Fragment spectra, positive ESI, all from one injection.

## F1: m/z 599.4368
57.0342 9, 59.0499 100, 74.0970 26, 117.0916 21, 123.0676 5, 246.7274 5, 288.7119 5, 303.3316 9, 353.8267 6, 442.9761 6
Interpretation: Tentatively PPG (10), CC(O)COC(C)COC(C)COC(C)COC(C)COC(C)COC(C)COC(C)COC(C)COC(C)CO or a related isomer (C30H62O11, [M+H]+). Another ion of the same compound would help confirm this. Elutes at 497 s.
Peak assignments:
57.0342 C3H5O+
59.0499 C3H7O+
117.0916 C6H13O2+

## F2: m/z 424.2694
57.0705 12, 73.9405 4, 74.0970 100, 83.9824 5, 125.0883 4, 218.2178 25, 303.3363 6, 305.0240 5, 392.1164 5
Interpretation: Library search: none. Formula candidates: C23H38NO6+ 0.49. Small ions: 74.0970 C4H12N+, 57.0705 C4H9+. Elutes at 501 s.

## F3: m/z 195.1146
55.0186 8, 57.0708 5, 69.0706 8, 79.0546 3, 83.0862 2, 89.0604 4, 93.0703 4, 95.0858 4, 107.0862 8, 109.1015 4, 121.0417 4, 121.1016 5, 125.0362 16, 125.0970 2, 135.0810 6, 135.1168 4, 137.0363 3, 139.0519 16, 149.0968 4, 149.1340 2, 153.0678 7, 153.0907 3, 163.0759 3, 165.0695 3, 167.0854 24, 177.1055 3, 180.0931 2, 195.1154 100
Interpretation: Ion C8H20O3P+, likely [M+H]+ of C8H19O3P; structure open. Class: Organic phosphonic acids and derivatives. Elutes at 509 s.
Peak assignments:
57.0708 C4H9+ (loss of C4H11O3P)
69.0706 C5H9+ (loss of C3H11O3P)
79.0546 C6H7+ (loss of C2H13O3P)
83.0862 C6H11+ (loss of C2H9O3P)
93.0703 C7H9+ (loss of CH11O3P)
95.0858 C7H11+ (loss of CH9O3P)
107.0862 C8H11+ (loss of H9O3P)
109.1015 C8H13+ (loss of H7O3P)
125.0362 C3H10O3P+ (loss of C5H10)
137.0363 C4H10O3P+ (loss of C4H10)
139.0519 C4H12O3P+ (loss of C4H8)
153.0678 C5H14O3P+ (loss of C3H6)
195.1154 precursor
Ranked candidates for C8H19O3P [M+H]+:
Octylphosphonic acid, CCCCCCCCP(=O)(O)O 0.15
something else 0.85

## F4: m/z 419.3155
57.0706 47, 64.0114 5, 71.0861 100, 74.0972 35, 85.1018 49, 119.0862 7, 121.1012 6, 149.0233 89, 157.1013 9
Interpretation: Ion C26H43O4+, likely [M+H]+ of C26H42O4; structure open. Elutes at 513 s.
Peak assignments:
57.0706 C4H9+
71.0861 C5H11+
85.1018 C6H13+
119.0862 C9H11+
121.1012 C9H13+
149.0233 C8H5O3+
157.1013 C12H13+
Ranked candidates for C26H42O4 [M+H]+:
Diisononyl phthalate, CC(C)CCCCCCOC(=O)c1ccccc1C(=O)OCCCCCCC(C)C 0.30
Bis(3,5,5-trimethylhexyl) phthalate, CC(CCOC(=O)c1ccccc1C(=O)OCCC(C)CC(C)(C)C)CC(C)(C)C 0.05
bis(2,4-dimethylheptyl) benzene-1,2-dicarboxylate, CCCC(C)CC(C)COC(=O)c1ccccc1C(=O)OCC(C)CC(C)CCC 0.03
something else 0.62

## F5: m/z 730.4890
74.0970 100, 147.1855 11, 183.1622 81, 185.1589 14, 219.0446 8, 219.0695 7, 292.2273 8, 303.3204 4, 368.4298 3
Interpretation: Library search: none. Formula candidates: C42H68NO9+ 0.66. Top candidate: [M+H]+ of C42H67NO9. Under C42H68NO9+: assigned ions: 292.2273 C18H30NO2+, 74.0970 C4H12N+. Elutes at 500 s.

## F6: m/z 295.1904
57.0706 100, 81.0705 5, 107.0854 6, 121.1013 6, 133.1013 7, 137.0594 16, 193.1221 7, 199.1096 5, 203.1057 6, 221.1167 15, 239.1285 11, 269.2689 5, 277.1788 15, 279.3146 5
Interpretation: Tentatively CC(C)(C)C1=CC(O)(CCC(=O)O)C=C(C(C)(C)C)C1=O or a related isomer (C17H26O4, [M+H]+). Elutes at 512 s.
Peak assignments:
57.0706 C4H9+
81.0705 C6H9+
107.0854 C8H11+ (loss of C9H16O4)
121.1013 C9H13+ (loss of C8H14O4)
133.1013 C10H13+ (loss of C7H14O4)
137.0594 C8H9O2+ (loss of C9H18O2)
193.1221 C12H17O2+ (loss of C5H10O2)
239.1285 C13H19O4+ (loss of C4H8)
Ranked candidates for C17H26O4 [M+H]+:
CC(C)(C)C1=CC(O)(CCC(=O)O)C=C(C(C)(C)C)C1=O 0.25
something else 0.75

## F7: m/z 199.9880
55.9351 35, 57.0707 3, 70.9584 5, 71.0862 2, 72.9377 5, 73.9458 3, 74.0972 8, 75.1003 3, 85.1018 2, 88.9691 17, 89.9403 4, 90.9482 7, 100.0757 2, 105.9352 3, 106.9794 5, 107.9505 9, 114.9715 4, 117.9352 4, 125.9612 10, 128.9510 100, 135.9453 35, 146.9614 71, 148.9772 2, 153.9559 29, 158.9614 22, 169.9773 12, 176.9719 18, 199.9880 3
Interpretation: Reads as inorganic or metal-containing ion. Elutes at 501 s.

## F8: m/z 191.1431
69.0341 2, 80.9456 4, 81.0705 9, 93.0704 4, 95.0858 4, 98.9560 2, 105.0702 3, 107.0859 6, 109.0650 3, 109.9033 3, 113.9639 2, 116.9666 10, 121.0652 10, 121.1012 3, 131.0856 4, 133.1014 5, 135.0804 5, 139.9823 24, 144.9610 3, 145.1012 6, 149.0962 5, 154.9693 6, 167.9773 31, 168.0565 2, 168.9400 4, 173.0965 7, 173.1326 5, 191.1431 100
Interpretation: The ion is C13H19O+. Elutes at 509 s.

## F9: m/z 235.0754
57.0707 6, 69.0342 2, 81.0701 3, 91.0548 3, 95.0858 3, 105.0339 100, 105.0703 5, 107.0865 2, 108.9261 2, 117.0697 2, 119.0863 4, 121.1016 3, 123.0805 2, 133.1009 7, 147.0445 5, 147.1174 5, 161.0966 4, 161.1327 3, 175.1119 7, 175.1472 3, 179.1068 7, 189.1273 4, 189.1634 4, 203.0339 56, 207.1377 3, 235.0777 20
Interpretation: Best ion formula, uncertain: C16H11O2+. This scan alone may not settle the call. Elutes at 507 s.
Peak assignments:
105.0339 C7H5O+ (loss of C9H6O)
147.0445 C9H7O2+ (loss of C7H4)
235.0777 precursor

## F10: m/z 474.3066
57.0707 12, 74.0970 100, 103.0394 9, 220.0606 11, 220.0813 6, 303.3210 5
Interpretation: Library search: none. Formula candidates: C24H44NO8+ 0.63. Under C24H44NO8+: fragments: 220.0813 C8H14NO6+, 220.0606 C11H10NO4+, 103.0394 C4H7O3+, 57.0707 C4H9+. Elutes at 502 s.

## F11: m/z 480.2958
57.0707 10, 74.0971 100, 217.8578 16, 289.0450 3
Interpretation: Best ion formula, uncertain: C26H42NO7+. Elutes at 498 s.
Peak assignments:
57.0707 C4H9+
74.0971 C4H12N+

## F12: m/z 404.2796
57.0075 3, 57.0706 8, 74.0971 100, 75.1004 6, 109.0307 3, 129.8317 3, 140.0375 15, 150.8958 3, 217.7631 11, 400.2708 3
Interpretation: Best ion formula, uncertain: C24H38NO4+. Another ion of the same compound would help confirm this. Elutes at 510 s.
Peak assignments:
57.0706 C4H9+
74.0971 C4H12N+

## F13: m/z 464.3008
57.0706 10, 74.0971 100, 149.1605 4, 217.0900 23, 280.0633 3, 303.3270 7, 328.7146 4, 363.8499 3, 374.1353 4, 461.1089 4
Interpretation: Best ion formula, uncertain: C26H42NO6+. This scan alone may not settle the call. Elutes at 496 s.
Peak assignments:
57.0706 C4H9+
74.0971 C4H12N+
217.0900 C16H11N+•

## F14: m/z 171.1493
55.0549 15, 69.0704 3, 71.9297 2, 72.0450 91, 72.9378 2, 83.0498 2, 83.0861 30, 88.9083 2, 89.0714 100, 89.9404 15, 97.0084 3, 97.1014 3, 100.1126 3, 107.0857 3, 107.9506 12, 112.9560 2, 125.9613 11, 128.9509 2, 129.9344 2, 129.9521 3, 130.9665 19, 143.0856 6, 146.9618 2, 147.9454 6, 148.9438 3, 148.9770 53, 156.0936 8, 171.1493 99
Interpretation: Ion C9H19N2O+, likely [M+H]+ of C9H18N2O; structure open. Elutes at 512 s.
Peak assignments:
55.0549 C4H7+ (loss of C5H12N2O)
72.0450 C3H6NO+ (loss of C6H13N)
83.0861 C6H11+ (loss of C3H8N2O)
89.0714 C3H9N2O+ (loss of C6H10)
171.1493 precursor
Ranked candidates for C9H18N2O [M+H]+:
3-Cyclohexyl-1,1-dimethylurea, CN(C)C(=O)NC1CCCCC1 0.49
something else 0.51

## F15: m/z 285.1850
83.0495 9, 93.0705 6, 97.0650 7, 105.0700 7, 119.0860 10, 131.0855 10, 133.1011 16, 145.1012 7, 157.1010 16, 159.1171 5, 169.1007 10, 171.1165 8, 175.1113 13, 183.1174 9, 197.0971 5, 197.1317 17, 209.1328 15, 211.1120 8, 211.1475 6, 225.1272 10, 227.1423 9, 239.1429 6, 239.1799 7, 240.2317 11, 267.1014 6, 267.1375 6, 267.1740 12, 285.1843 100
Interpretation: The ion is C19H25O2+. Elutes at 502 s.
Peak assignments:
83.0495 C5H7O+
93.0705 C7H9+ (loss of C12H16O2)
97.0650 C6H9O+ (loss of C13H16O)
105.0700 C8H9+ (loss of C11H16O2)
119.0860 C9H11+ (loss of C10H14O2)
131.0855 C10H11+ (loss of C9H14O2)
133.1011 C10H13+ (loss of C9H12O2)
145.1012 C11H13+ (loss of C8H12O2)
157.1010 C12H13+ (loss of C7H12O2)
159.1171 C12H15+ (loss of C7H10O2)
169.1007 C13H13+ (loss of C6H12O2)
171.1165 C13H15+ (loss of C6H10O2)
175.1113 C12H15O+ (loss of C7H10O)
183.1174 C14H15+ (loss of C5H10O2)
197.0971 C14H13O+ (loss of C5H12O)
209.1328 C16H17+ (loss of C3H8O2)
211.1120 C15H15O+ (loss of C4H10O)
225.1272 C16H17O+ (loss of C3H8O)
239.1429 C17H19O+ (loss of C2H6O)
239.1799 C18H23+ (loss of CH2O2)
285.1843 precursor
Ranked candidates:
Androsta-4,6-diene-3,17-dione, CC12CCC3C(C=CC4=CC(=O)CCC43C)C1CCC2=O as [M+H]+ 0.25
6beta-hydroxyandrost-4-ene-3,17-dione, CC12CCC3C(CC(O)C4=CC(=O)CCC43C)C1CCC2=O as [M+H-H2O]+ 0.04
CC12CCC3C4(C)CCC(=O)C=C4CCC3(O)C1CCC2=O as [M+H-H2O]+ 0.03
something else 0.68

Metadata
Source given for the study: environmental samples
Acquired on: Q Exactive HF
Preparation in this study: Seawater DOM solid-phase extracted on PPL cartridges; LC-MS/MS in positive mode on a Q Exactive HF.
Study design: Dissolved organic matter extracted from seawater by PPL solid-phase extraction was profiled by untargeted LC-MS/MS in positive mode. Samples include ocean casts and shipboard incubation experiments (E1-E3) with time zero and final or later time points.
Sample metadata: material: seawater dissolved organic matter; extract: PPL solid-phase extraction; method: LC-MS/MS positive mode, Q Exactive HF; setting: incubation experiment E3
Data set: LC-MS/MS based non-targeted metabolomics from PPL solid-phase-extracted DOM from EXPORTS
Tags: DOM, LC-MS/MS
